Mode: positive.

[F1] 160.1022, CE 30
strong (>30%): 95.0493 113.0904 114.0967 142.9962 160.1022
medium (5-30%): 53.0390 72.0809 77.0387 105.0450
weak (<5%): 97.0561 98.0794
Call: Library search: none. Formula: undetermined. Neutral losses: CH2O2 to 114.0967. tR 9.7 min.

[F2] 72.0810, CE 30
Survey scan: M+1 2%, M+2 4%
strong (>30%): 72.0777 72.0810 [precursor]
medium (5-30%): 55.0546 [C4H7+ loss of NH3]
weak (<5%): 57.0577
Call: The ion is C4H10N+. tR 9.7 min.

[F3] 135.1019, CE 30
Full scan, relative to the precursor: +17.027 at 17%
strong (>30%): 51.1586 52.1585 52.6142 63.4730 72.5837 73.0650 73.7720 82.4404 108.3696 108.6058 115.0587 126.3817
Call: The ion is C6H15O3+. This scan alone may not settle the call. Some main peaks are unassigned, so the spectrum may be mixed. tR 9.6 min.

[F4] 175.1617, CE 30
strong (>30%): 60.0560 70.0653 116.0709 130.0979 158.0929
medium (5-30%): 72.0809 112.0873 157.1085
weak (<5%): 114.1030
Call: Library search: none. Formula: undetermined. The spectrum may be mixed. tR 9.6 min.

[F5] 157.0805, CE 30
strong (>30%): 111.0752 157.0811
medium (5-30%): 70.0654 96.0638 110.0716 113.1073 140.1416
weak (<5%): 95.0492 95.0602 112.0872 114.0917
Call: The ion is C6H10N3O2+. What was isolated is the M+1 isotope of that ion. tR 9.7 min.

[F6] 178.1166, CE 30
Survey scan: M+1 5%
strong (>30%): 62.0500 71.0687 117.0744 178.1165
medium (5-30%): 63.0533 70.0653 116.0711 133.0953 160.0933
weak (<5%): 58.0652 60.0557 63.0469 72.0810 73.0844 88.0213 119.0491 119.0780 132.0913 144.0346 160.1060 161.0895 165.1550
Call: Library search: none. Formula: undetermined. Neutral losses: CH3NO to 133.0953. tR 9.6 min.

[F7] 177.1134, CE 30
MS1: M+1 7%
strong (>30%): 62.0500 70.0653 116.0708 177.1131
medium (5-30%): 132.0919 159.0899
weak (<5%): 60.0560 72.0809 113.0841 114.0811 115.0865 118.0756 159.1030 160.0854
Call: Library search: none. Formula: undetermined. Neutral losses: CH3NO to 132.0919. Low-mass fragments fit 70.0653 C4H8N+. tR 9.7 min.

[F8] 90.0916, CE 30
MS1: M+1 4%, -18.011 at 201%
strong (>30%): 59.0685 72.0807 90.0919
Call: Likely formula C4H11NO ([M+H]+, ion C4H12NO+). tR 9.7 min.

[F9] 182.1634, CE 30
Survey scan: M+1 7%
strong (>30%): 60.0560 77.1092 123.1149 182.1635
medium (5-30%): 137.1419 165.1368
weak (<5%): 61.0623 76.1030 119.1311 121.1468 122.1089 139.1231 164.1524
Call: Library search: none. Formula: undetermined. Neutral losses: NH3 to 165.1368, CH3NO to 137.1419. tR 9.6 min.

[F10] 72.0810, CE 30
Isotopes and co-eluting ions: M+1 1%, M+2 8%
strong (>30%): 72.0809 [precursor]
medium (5-30%): 55.0546 [C4H7+ loss of NH3]
weak (<5%): 57.0577
Call: The ion is C4H10N+. tR 9.7 min.

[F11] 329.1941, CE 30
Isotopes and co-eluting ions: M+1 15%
strong (>30%): 175.1194 [C6H15N4O2+] 329.1939 [precursor]
medium (5-30%): 70.0654 [C4H8N+] 116.0708 [C5H10NO2+] 127.0870 [C6H11N2O+] 155.0816 [C7H11N2O2+] 158.0928 [C6H12N3O2+] 215.1151 [C8H15N4O3+] 312.1672 [C13H22N5O4+ loss of NH3]
weak (<5%): 60.0559 100.0509 112.0870 [C5H10N3+] 114.1027 [C5H12N3+] 115.0863 130.0977 [C5H12N3O+] 152.0823 [C7H10N3O+] 157.1089 169.1091 185.1040 213.1244 250.1662 255.1467 272.1732 276.1464 293.1730 [C13H21N6O2+ loss of 2 H2O] 294.1553 295.1414 311.1831 [C13H23N6O3+ loss of H2O]
Call: [M+H]+ of C13H24N6O4; probably H-Gly-Pro-Arg-OH, NCC(=O)N1CCCC1C(=O)NC(CCCN=C(N)N)C(=O)O or a near isomer. tR 9.6 min.
Chance of each structure for C13H24N6O4 [M+H]+: 0.74 H-Gly-Pro-Arg-OH, NCC(=O)N1CCCC1C(=O)NC(CCCN=C(N)N)C(=O)O; 0.26 other

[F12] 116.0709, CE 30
strong (>30%): 70.0653 [C4H8N+ loss of CH2O2] 72.0810 [C4H10N+ loss of CO2]
medium (5-30%): 74.0965 98.0966 116.0707 [precursor]
weak (<5%): 73.0841
Call: Likely formula C5H9NO2 ([M+H]+, ion C5H10NO2+). This scan alone may not settle the call. The spectrum may be mixed. tR 9.6 min.
Chance of each structure for C5H9NO2 [M+H]+: 0.31 Proline, O=C(O)C1CCCN1; 0.69 other

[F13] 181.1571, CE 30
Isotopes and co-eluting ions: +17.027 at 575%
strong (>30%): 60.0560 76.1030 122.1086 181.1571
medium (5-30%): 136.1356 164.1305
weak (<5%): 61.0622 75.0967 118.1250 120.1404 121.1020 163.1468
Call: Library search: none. Formula: undetermined. Neutral losses: NH3 to 164.1305, CH3NO to 136.1356. tR 9.6 min.

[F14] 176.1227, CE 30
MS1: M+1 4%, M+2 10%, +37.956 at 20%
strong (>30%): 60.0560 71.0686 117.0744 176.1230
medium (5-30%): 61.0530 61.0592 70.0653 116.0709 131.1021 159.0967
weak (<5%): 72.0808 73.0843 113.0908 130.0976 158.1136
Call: The ion is C6H15N4O2+. What was isolated is the M+1 isotope of that ion. tR 9.7 min.

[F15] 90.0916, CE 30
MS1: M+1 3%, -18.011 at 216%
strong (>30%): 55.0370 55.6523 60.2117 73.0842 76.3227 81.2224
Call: The ion is C4H12NO+. This scan alone may not settle the call. Some main peaks are unassigned, so the spectrum may be mixed. tR 9.6 min.

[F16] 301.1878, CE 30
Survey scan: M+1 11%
strong (>30%): 70.0653 [C4H8N+] 127.0869 [C6H11N2O+] 301.1875 [precursor]
medium (5-30%): 84.0810 [C5H10N+] 129.1024 [C6H13N2O+] 130.0865 [C6H12NO2+] 147.1131 [C6H15N2O2+] 155.0820 [C7H11N2O2+] 173.0920 [C7H13N2O3+] 226.1549 [C11H20N3O2+ loss of C2H5NO2] 244.1657 [C11H22N3O3+ loss of C2H3NO]
weak (<5%): 101.1072 [C5H13N2+] 128.0704 265.1656 266.1517 283.1446 283.1773 [C13H23N4O3+ loss of H2O]
Call: Tentatively glycylprolyllysine, NCCCCC(NC(=O)C1CCCN1C(=O)CN)C(=O)O or a related isomer (C13H24N4O4, [M+H]+). tR 9.7 min.
Chance of each structure for C13H24N4O4 [M+H]+: 0.54 glycylprolyllysine, NCCCCC(NC(=O)C1CCCN1C(=O)CN)C(=O)O; 0.46 other

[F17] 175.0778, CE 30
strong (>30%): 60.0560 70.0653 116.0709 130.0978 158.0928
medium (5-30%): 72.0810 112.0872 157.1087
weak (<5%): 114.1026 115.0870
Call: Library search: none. Formula: undetermined. Low-mass fragments fit 130.0978 C5H12N3O+, 112.0872 C5H10N3+. The spectrum may be mixed. tR 9.6 min.

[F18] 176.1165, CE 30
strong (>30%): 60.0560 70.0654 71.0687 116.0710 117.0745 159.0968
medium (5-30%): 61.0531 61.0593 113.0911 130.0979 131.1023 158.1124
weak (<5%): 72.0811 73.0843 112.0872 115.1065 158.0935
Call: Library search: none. Formula: undetermined. Low-mass fragments fit 130.0979 C5H12N3O+, 116.0710 C5H10NO2+, 70.0654 C4H8N+. The spectrum may be mixed. tR 9.6 min.

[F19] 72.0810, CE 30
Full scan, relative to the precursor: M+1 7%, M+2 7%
strong (>30%): 72.0810 [precursor]
medium (5-30%): 55.0547 [C4H7+ loss of NH3]
weak (<5%): 57.0576
Call: The ion is C4H10N+. tR 9.6 min.

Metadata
MS platform: Thermo Q Exactive Plus Orbitrap
Method: HILIC, positive mode
Run type: pooled QC
This injection: material: Jejunum
Data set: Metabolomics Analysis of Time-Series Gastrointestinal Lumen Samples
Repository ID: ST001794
